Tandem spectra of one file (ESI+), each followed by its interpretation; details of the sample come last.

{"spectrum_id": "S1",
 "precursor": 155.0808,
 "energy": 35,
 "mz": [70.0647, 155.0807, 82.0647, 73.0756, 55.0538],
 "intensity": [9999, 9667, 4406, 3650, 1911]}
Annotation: Ion C7H11N2O2+, likely [M+H]+ of C7H10N2O2; structure open. Class: Carboxylic acids and derivatives. Confidence 0.78. Eluted at 181 s.
Structure candidates for C7H10N2O2 [M+H]+, most likely first: Cyclo-prolylglycine, O=C1NCC(=O)N2CCCC12: 0.24; 5,6-dimethyl-1,2-dihydropyrazine-2-carboxylic acid, CC1=C(C)NC(C(=O)O)C=N1: 0.04; 3-prop-2-enylpiperazine-2,5-dione, C=CCC1NC(=O)CNC1=O: 0.04; none of these: 0.68
Peak assignments: 55.0538 C4H7+; 70.0647 C4H8N+ (loss of C3H3NO2); 73.0756 C3H9N2+ (loss of C4H2O2); 82.0647 C5H8N+ (loss of C2H3NO2); 155.0807 precursor

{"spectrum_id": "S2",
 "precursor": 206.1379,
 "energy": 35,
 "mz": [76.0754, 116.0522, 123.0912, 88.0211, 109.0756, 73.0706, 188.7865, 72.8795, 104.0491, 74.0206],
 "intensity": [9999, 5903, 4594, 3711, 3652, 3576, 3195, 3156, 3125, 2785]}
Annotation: Ion C9H20NO4+, likely [M+H]+ of C9H19NO4; structure open. Some main peaks are unassigned, so the spectrum may be mixed. Eluted at 180 s.

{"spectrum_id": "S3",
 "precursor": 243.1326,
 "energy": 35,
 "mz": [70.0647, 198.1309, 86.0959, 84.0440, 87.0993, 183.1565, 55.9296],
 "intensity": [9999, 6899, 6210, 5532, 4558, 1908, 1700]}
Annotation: Best ion formula, uncertain: C11H19N2O4+. Class: Carboxylic acids and derivatives. Confidence 0.85. The spectrum may be mixed. Eluted at 179 s.
Peak assignments: 70.0647 C4H8N+; 84.0440 C4H6NO+; 86.0959 C5H12N+

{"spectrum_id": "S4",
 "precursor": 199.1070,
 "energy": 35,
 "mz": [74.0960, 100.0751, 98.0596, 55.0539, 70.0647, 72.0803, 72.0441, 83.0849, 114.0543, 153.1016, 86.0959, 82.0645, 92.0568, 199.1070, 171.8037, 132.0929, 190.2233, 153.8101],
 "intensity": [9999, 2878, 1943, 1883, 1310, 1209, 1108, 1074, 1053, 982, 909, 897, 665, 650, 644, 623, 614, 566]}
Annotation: Ion C9H15N2O3+, likely [M+H]+ of C9H14N2O3; structure open. Confidence 0.73. The spectrum may be mixed. Eluted at 179 s.
Peak assignments: 55.0539 C4H7+; 70.0647 C4H8N+; 72.0441 C3H6NO+; 72.0803 C4H10N+; 74.0960 C4H12N+; 82.0645 C5H8N+; 83.0849 C6H11+; 86.0959 C5H12N+; 98.0596 C5H8NO+; 100.0751 C5H10NO+ (loss of C4H5NO2); 114.0543 C5H8NO2+ (loss of C4H7NO); 153.1016 C8H13N2O+ (loss of CH2O2); 199.1070 precursor

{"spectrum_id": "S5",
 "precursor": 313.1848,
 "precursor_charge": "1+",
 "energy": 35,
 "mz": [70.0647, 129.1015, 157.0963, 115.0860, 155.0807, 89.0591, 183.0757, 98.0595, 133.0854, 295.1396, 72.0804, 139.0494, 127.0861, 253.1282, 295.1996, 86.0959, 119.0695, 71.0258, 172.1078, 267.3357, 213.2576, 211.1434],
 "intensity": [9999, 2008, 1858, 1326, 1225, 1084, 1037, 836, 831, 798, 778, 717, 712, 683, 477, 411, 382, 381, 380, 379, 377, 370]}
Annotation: Best ion formula, uncertain: C14H25N4O4+. Confidence 0.63. Eluted at 185 s.
Peak assignments: 70.0647 C4H8N+; 72.0804 C4H10N+; 86.0959 C5H12N+; 98.0595 C5H8NO+; 115.0860 C5H11N2O+; 127.0861 C6H11N2O+; 129.1015 C6H13N2O+; 139.0494 C6H7N2O2+; 155.0807 C7H11N2O2+; 157.0963 C7H13N2O2+; 183.0757 C8H11N2O3+; 253.1282 C11H17N4O3+ (loss of C3H8O)

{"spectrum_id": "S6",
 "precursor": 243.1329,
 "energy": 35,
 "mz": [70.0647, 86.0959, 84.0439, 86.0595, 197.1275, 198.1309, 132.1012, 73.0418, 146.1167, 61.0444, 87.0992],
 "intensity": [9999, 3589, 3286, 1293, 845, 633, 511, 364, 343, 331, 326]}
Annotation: Best ion formula, uncertain: C11H19N2O4+. Confidence 0.85. The spectrum may be mixed. Eluted at 184 s.
Peak assignments: 70.0647 C4H8N+; 84.0439 C4H6NO+; 86.0595 C4H8NO+; 86.0959 C5H12N+; 132.1012 C6H14NO2+; 197.1275 C10H17N2O2+ (loss of CH2O2)

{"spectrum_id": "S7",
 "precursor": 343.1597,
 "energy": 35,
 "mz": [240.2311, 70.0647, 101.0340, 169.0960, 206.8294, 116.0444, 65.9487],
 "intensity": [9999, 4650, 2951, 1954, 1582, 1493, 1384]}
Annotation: Best ion formula, uncertain: C14H23N4O6+. A better scan would help confirm this. Some main peaks are unassigned, so the spectrum may be mixed. The spectrum may be mixed. Eluted at 186 s.

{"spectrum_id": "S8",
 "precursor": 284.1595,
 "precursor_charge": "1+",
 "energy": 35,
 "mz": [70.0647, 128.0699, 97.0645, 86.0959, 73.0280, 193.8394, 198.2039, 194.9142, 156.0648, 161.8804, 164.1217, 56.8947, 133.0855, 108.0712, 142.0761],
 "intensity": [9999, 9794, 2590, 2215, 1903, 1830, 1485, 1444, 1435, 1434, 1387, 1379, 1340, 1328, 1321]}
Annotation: Best ion formula, uncertain: C13H22N3O4+. Confidence 0.85. The spectrum may be mixed. Eluted at 183 s.
Peak assignments: 70.0647 C4H8N+; 73.0280 C3H5O2+; 86.0959 C5H12N+; 97.0645 C6H9O+; 128.0699 C6H10NO2+; 133.0855 C6H13O3+; 142.0761 C11H10+•; 156.0648 C7H10NO3+

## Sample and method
Organism or sample type: Homo sapiens
MS platform: Obitrap ID-X Tribrid
Time: 2-10 days (fresh, pre-placement)
Method: HILIC, positive ESI, metabolomics
Clinical group: deceased body donor
Decomposition stage: Fresh
Material: tibial bone
Data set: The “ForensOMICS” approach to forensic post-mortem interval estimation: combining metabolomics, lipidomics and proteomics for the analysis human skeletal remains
